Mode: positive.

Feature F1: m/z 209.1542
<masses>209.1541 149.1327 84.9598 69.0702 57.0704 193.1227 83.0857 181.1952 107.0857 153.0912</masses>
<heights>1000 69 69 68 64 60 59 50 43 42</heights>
Losses from the precursor: C4H8 to 153.0912, C2H4O2 to 149.1327. Fragments with one fitting formula: 149.1327 C11H17+, 107.0857 C8H11+, 83.0857 C6H11+, 69.0702 C5H9+, 57.0704 C4H9+. Formula: undetermined. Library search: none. It comes off at 3.6 min.

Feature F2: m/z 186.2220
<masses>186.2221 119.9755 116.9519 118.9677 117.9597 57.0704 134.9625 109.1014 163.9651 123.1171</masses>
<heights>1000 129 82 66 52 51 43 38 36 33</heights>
Best ion formula, uncertain: C12H28N+. It comes off at 3.7 min.

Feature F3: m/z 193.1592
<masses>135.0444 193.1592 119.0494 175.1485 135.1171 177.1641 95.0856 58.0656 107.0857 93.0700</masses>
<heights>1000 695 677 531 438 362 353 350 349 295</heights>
<ann>"" "C13H21O+ (precursor)" "" "C13H19+ (loss of H2O)" "C10H15+ (loss of C3H6O)" "" "C7H11+ (loss of C6H10O)" "" "C8H11+ (loss of C5H10O)" "C7H9+ (loss of C6H12O)"</ann>
The ion is C13H21O+. Possibly formed in the source. It comes off at 3.9 min.

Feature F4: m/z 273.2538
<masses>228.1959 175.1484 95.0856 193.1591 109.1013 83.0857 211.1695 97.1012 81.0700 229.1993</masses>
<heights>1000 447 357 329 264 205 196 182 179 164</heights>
Losses from the precursor: C2H7N to 228.1959. Fragments with one fitting formula: 109.1013 C8H13+, 97.1012 C7H13+, 95.0856 C7H11+, 83.0857 C6H11+, 81.0700 C6H9+. Candidate ion formulas, none certain: C15H33N2O2+ 0.09. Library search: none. It comes off at 4.0 min.

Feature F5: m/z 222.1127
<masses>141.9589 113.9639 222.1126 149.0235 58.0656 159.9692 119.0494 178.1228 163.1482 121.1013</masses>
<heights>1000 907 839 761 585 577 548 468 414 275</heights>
<ann>"" "" "C12H16NO3+ (precursor)" "C8H5O3+ (loss of C4H11N)" "C3H8N+ (loss of C9H8O3)" "" "C8H7O+ (loss of C4H9NO2)" "C11H16NO+ (loss of CO2)" "" ""</ann>
The ion is C12H16NO3+. It comes off at 3.8 min.

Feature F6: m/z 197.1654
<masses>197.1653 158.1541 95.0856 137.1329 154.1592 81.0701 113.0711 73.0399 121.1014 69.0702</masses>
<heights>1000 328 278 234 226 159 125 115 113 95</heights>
<ann>"C11H21N2O+ (precursor)" "C9H20NO+ (loss of C2HN)" "C7H11+ (loss of C4H10N2O)" "C10H17+ (loss of CH4N2O)" "C10H20N+ (loss of HNCO)" "C6H9+ (loss of C5H12N2O)" "C5H9N2O+ (loss of C6H12)" "C2H5N2O+ (loss of C9H16)" "" "C5H9+ (loss of C6H12N2O)"</ann>
Best ion formula, uncertain: C11H21N2O+. This scan alone may not settle the call. It comes off at 3.6 min.

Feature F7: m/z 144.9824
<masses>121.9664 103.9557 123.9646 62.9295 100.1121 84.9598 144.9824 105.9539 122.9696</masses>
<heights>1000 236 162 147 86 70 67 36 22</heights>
Likely inorganic or metal-containing ion. It comes off at 3.9 min.

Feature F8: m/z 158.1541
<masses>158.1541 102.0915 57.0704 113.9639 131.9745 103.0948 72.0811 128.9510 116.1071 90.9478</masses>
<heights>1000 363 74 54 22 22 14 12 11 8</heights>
<ann>"C9H20NO+ (precursor)" "C5H12NO+ (loss of C4H8)" "C4H9+ (loss of C5H11NO)" "" "" "" "" "" "" ""</ann>
The ion is C9H20NO+. This scan alone may not settle the call. It comes off at 3.7 min.

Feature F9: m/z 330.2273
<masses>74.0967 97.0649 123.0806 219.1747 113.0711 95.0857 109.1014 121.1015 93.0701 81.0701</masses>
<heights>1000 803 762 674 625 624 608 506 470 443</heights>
<ann>"" "C6H9O+" "C8H11O+" "C15H23O+ (loss of C2H9NO4)" "" "C7H11+" "C8H13+" "" "C7H9+" "C6H9+"</ann>
Best ion formula, uncertain: C17H32NO5+. It comes off at 3.7 min.

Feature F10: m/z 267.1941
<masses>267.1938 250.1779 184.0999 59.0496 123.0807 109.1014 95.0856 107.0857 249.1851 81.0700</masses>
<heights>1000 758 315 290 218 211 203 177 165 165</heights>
<ann>"C14H28NaO3+ (precursor)" "" "" "C3H7O+" "C8H11O+ (loss of C6H17NaO2)" "C8H13+ (loss of C6H15NaO3)" "C7H11+ (loss of C7H17NaO3)" "C8H11+ (loss of C6H17NaO3)" "" "C6H9+ (loss of C8H19NaO3)"</ann>
Best ion formula, uncertain: C14H28NaO3+. This ion alone may not settle the call. It comes off at 3.9 min.

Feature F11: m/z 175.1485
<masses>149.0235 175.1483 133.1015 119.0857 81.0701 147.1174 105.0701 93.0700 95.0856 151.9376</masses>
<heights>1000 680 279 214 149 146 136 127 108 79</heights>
<ann>"" "C13H19+ (precursor)" "C10H13+ (loss of C3H6)" "C9H11+ (loss of C4H8)" "C6H9+ (loss of C7H10)" "C11H15+ (loss of C2H4)" "C8H9+ (loss of C5H10)" "C7H9+ (loss of C6H10)" "C7H11+ (loss of C6H8)" ""</ann>
The ion is C13H19+. This scan alone may not settle the call. It comes off at 4.2 min.

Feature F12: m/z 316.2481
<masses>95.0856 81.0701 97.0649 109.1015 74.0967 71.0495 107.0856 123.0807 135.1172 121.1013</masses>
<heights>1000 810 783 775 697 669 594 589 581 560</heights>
<ann>"C7H11+" "C6H9+" "C6H9O+" "C8H13+" "" "C4H7O+" "C8H11+" "C8H11O+ (loss of C9H23NO3)" "C10H15+ (loss of C7H19NO4)" ""</ann>
Best ion formula, uncertain: C17H34NO4+. It comes off at 3.9 min.

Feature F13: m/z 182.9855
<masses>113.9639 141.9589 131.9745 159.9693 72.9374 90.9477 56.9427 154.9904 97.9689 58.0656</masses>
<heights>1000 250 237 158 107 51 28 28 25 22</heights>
Likely inorganic or metal-containing ion. It comes off at 4.0 min.

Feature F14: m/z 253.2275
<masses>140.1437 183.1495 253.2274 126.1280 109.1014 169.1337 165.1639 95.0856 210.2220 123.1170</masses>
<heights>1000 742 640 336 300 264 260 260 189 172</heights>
<ann>"C9H18N+ (loss of C6H11NO)" "C10H19N2O+ (loss of C5H10)" "C15H29N2O+ (precursor)" "C8H16N+ (loss of C7H13NO)" "C8H13+ (loss of C7H16N2O)" "C9H17N2O+ (loss of C6H12)" "C12H21+ (loss of C3H8N2O)" "C7H11+ (loss of C8H18N2O)" "C14H28N+ (loss of HNCO)" ""</ann>
Best ion formula, uncertain: C15H29N2O+. This spectrum alone may not be enough to confirm it. It comes off at 3.7 min.

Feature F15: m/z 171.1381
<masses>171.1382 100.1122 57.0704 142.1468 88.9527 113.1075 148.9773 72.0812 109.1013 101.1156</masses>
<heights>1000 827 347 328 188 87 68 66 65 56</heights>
Ion C10H19O2+, likely [M+H]+ of C10H18O2; structure open. It comes off at 4.0 min.

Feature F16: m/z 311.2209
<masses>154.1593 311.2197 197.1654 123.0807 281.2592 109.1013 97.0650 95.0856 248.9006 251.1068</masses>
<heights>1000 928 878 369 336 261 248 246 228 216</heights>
Fragments with one fitting formula: 154.1593 C10H20N+, 109.1013 C8H13+, 95.0856 C7H11+. Formula: undetermined. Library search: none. It comes off at 3.9 min.

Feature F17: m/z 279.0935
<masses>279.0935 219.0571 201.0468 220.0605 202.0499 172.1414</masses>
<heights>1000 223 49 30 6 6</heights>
Tentatively Triphenylphosphine oxide, O=P(c1ccccc1)(c1ccccc1)c1ccccc1 (C18H15OP, [M+H]+). It comes off at 4.1 min.

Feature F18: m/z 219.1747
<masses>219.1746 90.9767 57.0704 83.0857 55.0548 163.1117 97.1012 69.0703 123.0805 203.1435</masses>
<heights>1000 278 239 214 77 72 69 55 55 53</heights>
<ann>"C15H23O+ (precursor)" "" "C4H9+ (loss of C11H14O)" "C6H11+ (loss of C9H12O)" "C4H7+ (loss of C11H16O)" "C11H15O+ (loss of C4H8)" "C7H13+ (loss of C8H10O)" "C5H9+ (loss of C10H14O)" "C8H11O+ (loss of C7H12)" "C14H19O+ (loss of CH4)"</ann>
The ion is C15H23O+. It comes off at 3.6 min.

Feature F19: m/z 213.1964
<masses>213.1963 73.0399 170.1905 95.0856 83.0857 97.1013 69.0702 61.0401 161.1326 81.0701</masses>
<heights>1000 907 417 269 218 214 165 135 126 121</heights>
<ann>"C12H25N2O+ (precursor)" "C2H5N2O+ (loss of C10H20)" "C11H24N+ (loss of HNCO)" "C7H11+ (loss of C5H14N2O)" "C6H11+ (loss of C6H14N2O)" "C7H13+ (loss of C5H12N2O)" "C5H9+ (loss of C7H16N2O)" "" "" "C6H9+ (loss of C6H16N2O)"</ann>
Ion C12H25N2O+, likely [M+H]+ of C12H24N2O; structure open. It comes off at 3.7 min.
Candidates for C12H24N2O [M+H]+, with the chance of each: C=CCCCCCCCCCNC(N)=O (in silico) (0.20); other (0.80)

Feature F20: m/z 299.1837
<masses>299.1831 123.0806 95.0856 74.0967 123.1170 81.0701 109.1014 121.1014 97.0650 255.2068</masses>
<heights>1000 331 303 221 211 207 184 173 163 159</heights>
<ann>"C11H27N2O7+ (precursor)" "C8H11O+ (loss of C3H16N2O6)" "C7H11+" "C4H12N+" "" "C6H9+" "C8H13+ (loss of C3H14N2O7)" "" "C6H9O+" ""</ann>
Best ion formula, uncertain: C11H27N2O7+. This spectrum alone may not be enough to confirm it. It comes off at 3.7 min.
Candidates for C11H23NO7 [M+NH4]+, with the chance of each: NC(=O)OCCOCCOCCOCCOCCO (0.39); other (0.61)

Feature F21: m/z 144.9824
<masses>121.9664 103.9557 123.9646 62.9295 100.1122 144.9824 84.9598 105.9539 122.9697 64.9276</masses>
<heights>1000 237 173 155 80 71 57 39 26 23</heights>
Likely inorganic or metal-containing ion. It comes off at 4.1 min.

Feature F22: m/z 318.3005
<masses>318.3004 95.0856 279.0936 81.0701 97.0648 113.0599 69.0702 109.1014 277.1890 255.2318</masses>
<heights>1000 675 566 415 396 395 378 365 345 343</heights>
<ann>"C18H40NO3+ (precursor)" "C7H11+" "" "C6H9+" "C6H9O+" "C6H9O2+" "C5H9+" "C8H13+" "" "C16H31O2+ (loss of C2H9NO)"</ann>
Best ion formula, uncertain: C18H40NO3+. It comes off at 4.2 min.

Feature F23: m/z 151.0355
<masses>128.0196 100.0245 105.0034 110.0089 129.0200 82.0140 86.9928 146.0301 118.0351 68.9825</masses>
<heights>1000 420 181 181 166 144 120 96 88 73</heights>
Reads as magnesium adduct ion (MgC5H7N2O2+). It comes off at 3.9 min.

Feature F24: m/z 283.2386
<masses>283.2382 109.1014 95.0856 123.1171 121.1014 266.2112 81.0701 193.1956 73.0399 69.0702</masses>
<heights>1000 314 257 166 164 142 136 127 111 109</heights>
<ann>"C16H31N2O2+ (precursor)" "C8H13+ (loss of C8H18N2O2)" "C7H11+ (loss of C9H20N2O2)" "" "" "C16H28NO2+ (loss of NH3)" "C6H9+" "C14H25+ (loss of C2H6N2O2)" "C2H5N2O+" "C5H9+"</ann>
Best ion formula, uncertain: C16H31N2O2+. This scan alone may not settle the call. It comes off at 4.0 min.

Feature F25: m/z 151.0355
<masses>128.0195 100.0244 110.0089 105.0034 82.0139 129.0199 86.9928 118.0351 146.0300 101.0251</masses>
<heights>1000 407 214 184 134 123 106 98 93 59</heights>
Reads as magnesium adduct ion (MgC5H7N2O2+). It comes off at 3.8 min.

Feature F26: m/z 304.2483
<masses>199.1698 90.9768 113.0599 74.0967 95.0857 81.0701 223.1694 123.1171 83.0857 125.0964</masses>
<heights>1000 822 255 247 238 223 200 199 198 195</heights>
<ann>"C12H23O2+ (loss of C4H11NO2)" "" "C6H9O2+ (loss of C10H25NO2)" "" "C7H11+" "C6H9+" "C14H23O2+ (loss of C2H11NO2)" "" "C6H11+" "C8H13O+ (loss of C8H21NO3)"</ann>
Best ion formula, uncertain: C16H34NO4+. It comes off at 3.7 min.

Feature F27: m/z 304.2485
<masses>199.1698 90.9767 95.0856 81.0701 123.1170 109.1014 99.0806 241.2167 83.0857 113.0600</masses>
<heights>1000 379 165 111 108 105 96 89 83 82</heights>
<ann>"C12H23O2+ (loss of C4H11NO2)" "" "C7H11+" "C6H9+" "" "C8H13+ (loss of C8H21NO4)" "C6H11O+" "C15H29O2+ (loss of CH5NO2)" "C6H11+" "C6H9O2+ (loss of C10H25NO2)"</ann>
Ion C16H34NO4+, likely [M+NH4]+ of C16H30O4; structure open. It comes off at 4.0 min.

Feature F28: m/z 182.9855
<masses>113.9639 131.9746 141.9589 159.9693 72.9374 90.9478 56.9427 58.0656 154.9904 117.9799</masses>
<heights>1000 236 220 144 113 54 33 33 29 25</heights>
Likely inorganic or metal-containing ion. It comes off at 3.6 min.

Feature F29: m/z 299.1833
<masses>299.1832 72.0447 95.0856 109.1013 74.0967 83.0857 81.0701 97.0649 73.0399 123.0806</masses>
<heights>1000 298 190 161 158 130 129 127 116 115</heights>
<ann>"C14H28NaO5+ (precursor)" "" "C7H11+" "C8H13+ (loss of C6H15NaO5)" "" "C6H11+" "C6H9+" "C6H9O+" "" "C8H11O+ (loss of C6H17NaO4)"</ann>
Ion C14H28NaO5+, likely [M+Na]+ of C14H28O5; structure open. This ion alone may not settle the call. It comes off at 3.9 min.

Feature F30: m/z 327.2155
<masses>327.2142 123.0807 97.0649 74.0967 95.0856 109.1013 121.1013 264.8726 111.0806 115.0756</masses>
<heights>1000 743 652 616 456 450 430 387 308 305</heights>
Fragments with one fitting formula: 109.1013 C8H13+, 95.0856 C7H11+, 74.0967 C4H12N+. Formula: undetermined. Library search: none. It comes off at 3.7 min.

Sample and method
Acquired on: Q Exactive
Study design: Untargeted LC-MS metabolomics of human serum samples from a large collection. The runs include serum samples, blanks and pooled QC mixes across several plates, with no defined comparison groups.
Run type: blank
Project: U19 T1000 Serum Untargeted Metabolomics
